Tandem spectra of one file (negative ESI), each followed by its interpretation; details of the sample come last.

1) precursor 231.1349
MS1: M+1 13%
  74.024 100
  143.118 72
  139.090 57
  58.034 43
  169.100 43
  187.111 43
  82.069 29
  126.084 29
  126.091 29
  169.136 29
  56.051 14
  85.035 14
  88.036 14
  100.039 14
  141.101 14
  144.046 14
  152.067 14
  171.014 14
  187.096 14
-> Best ion formula, uncertain: C10H19N2O4-. This scan alone may not settle the call. Some main peaks are unassigned, so the spectrum may be mixed. tR 4.1 min.

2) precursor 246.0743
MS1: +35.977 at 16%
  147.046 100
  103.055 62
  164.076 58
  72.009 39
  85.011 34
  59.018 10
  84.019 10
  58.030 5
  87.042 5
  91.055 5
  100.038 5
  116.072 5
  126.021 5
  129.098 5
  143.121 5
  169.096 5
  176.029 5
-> Fragments with one fitting formula: 103.055 C8H7-, 72.009 C2H2NO2-. No confident formula. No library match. tR 4.1 min.

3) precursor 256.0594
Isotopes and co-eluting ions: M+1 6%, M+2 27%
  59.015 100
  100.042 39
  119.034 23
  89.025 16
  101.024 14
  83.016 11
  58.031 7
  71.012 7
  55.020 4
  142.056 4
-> C8H15ClNO6-; most likely C8H15NO6 as [M+Cl]-. No structure assigned. Class: Organooxygen compounds. Confidence 0.73. tR 4.1 min.

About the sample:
Sample origin: Homo sapiens
Mass spectrometer: ABI Sciex 6600 TripleTOF
This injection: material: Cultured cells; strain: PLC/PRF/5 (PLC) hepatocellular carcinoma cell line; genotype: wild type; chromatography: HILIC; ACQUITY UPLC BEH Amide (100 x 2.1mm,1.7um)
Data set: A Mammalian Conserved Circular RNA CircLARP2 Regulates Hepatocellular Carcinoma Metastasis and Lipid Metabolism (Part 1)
